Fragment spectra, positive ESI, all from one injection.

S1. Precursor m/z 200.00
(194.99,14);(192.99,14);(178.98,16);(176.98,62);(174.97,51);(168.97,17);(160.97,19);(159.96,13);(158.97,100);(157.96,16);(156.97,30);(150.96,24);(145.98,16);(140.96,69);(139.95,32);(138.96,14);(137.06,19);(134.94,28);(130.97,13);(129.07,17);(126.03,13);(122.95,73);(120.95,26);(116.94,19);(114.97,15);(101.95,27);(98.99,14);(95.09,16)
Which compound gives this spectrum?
Likely inorganic or metal-containing ion. A better scan would help confirm this. Retention time: 247 s.

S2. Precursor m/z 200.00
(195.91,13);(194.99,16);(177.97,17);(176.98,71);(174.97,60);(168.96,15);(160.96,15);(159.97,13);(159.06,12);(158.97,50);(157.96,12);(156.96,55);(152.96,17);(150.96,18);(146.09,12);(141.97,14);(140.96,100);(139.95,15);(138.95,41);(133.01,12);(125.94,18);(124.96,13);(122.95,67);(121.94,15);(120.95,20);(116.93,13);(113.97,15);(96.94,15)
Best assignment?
Likely inorganic or metal-containing ion. Retention time: 283 s.

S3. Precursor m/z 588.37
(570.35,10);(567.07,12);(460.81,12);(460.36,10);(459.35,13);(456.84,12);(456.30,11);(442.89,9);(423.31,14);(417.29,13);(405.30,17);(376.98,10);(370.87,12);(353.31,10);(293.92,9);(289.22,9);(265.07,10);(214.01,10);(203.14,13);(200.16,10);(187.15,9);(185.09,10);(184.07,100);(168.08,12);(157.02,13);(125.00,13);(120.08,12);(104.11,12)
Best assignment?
A weak lead: PC 22:3, C30H54NO8P, [M+H]+. A better scan would help confirm this. Retention time: 311 s.

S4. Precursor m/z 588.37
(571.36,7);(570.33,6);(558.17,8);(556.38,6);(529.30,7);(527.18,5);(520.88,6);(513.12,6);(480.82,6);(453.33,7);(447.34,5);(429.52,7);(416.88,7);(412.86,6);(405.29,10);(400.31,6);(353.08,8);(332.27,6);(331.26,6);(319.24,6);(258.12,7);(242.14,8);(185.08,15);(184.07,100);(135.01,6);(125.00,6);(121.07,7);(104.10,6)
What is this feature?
A weak lead: PC 22:3, C30H54NO8P, [M+H]+. A better scan would help confirm this. Retention time: 313 s.

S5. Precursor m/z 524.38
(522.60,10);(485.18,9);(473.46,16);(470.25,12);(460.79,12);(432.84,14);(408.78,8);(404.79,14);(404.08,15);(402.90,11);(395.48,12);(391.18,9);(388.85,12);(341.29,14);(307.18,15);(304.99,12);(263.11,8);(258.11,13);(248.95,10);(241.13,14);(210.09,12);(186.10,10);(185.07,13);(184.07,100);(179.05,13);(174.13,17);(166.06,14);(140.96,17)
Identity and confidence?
Ion formula probably C26H55NO7P+. A better scan would help confirm this. Retention time: 402 s.

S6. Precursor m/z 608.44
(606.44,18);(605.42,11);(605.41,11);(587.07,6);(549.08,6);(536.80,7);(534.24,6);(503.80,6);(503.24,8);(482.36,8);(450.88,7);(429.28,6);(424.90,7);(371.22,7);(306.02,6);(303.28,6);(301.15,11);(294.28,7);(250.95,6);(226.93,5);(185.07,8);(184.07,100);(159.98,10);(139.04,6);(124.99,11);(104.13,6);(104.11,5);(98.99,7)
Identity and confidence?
A weak lead: PC 23:0, C31H62NO8P, [M+H]+. A better scan would help confirm this. Retention time: 410 s.

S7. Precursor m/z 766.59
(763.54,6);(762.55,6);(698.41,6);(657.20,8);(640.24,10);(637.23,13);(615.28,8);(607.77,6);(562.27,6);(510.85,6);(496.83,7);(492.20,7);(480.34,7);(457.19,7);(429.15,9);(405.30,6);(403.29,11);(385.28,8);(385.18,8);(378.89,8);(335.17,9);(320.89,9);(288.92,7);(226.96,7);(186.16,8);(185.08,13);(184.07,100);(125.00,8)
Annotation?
Ion formula probably C44H81NO7P+. A better scan would help confirm this. Retention time: 483 s.

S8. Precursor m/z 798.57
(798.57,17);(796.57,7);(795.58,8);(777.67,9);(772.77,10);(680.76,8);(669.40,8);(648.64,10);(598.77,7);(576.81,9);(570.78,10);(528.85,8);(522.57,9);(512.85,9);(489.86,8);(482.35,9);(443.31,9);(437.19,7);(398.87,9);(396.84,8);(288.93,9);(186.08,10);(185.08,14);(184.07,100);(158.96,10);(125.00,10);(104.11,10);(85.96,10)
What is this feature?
Ion formula probably C44H81NO9P+. A better scan would help confirm this. Retention time: 514 s.

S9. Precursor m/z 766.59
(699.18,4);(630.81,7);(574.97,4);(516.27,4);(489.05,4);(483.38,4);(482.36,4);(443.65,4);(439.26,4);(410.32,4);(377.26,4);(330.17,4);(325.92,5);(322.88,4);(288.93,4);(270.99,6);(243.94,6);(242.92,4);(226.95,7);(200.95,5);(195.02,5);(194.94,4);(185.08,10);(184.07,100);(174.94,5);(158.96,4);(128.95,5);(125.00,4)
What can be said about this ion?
Ion formula probably C43H81N3O6P+. Retention time: 532 s.

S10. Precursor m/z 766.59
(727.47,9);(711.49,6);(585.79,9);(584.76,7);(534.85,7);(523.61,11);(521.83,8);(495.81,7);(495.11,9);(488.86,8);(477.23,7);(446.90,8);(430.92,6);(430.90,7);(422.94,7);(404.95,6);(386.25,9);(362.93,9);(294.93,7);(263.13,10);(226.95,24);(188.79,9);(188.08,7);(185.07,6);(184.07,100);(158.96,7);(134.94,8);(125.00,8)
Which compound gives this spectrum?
Ion formula probably C43H81N3O6P+. Retention time: 566 s.

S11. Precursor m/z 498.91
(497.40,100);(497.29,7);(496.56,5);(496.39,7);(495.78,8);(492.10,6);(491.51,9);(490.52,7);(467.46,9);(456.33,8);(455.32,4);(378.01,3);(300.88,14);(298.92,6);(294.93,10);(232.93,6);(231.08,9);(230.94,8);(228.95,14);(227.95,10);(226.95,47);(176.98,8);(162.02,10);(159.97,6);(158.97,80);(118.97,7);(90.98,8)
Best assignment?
Likely inorganic or metal-containing ion. A better scan would help confirm this. Retention time: 593 s.

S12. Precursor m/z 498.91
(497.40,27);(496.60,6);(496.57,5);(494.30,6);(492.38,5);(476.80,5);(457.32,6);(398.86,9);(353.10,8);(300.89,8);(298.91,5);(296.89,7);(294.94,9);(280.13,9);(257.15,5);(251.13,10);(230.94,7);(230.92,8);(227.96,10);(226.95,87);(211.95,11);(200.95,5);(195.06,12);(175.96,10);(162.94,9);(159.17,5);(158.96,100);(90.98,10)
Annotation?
Likely inorganic or metal-containing ion. A better scan would help confirm this. Retention time: 595 s.

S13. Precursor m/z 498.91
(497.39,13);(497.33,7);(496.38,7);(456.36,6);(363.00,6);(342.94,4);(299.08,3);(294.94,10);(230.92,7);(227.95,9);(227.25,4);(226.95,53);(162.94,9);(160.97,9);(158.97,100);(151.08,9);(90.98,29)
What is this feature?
Likely inorganic or metal-containing ion. Retention time: 596 s.

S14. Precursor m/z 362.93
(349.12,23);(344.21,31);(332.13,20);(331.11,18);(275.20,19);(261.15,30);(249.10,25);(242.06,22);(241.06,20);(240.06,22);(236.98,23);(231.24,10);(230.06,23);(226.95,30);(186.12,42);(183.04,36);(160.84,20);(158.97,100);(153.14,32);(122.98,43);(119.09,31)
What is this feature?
Likely inorganic or metal-containing ion. A better scan would help confirm this. Retention time: 598 s.

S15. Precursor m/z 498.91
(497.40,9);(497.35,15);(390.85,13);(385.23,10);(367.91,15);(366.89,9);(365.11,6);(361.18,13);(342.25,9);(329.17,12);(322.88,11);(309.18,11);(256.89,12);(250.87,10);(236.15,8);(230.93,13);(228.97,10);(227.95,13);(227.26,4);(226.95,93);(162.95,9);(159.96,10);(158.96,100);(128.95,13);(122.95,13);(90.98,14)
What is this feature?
Likely inorganic or metal-containing ion. A better scan would help confirm this. Retention time: 598 s.

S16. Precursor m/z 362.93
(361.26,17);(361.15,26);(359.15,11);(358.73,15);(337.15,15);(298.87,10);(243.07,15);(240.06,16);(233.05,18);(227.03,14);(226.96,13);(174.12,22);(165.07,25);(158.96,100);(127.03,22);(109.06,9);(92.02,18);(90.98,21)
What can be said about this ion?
Likely inorganic or metal-containing ion. A better scan would help confirm this. Retention time: 600 s.

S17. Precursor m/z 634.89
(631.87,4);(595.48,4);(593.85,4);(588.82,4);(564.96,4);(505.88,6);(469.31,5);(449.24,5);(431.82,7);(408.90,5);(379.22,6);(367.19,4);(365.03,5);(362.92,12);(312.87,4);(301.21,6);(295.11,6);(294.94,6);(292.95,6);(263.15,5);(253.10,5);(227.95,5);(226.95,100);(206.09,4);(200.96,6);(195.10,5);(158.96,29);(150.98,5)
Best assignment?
Likely inorganic or metal-containing ion. Retention time: 608 s.

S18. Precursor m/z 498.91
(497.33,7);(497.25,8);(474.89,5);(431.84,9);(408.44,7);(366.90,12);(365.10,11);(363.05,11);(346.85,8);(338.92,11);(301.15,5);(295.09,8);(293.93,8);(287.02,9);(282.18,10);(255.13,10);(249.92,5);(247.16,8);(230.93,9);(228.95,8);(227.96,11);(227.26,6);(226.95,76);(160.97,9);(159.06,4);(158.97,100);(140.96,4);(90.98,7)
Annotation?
Likely inorganic or metal-containing ion. A better scan would help confirm this. Retention time: 628 s.

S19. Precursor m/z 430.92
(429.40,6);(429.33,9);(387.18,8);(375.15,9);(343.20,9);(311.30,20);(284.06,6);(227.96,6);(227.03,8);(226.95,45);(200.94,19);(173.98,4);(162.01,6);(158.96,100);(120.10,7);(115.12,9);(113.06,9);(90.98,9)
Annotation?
Likely inorganic or metal-containing ion. A better scan would help confirm this. Retention time: 633 s.

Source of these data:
Organism: Acropora yongei
Instrument: maXis
Preparation in this study: Coral tissue extracted in 70% methanol, amitriptyline standard added, methanol blanks on 96-well plates; UPLC C18 with maXis Q-TOF, positive ESI, data-dependent MS/MS.
Extract: 70% methanol
Method: C18 UPLC, positive ESI, maXis Q-TOF
Material: coral tissue extract
Project: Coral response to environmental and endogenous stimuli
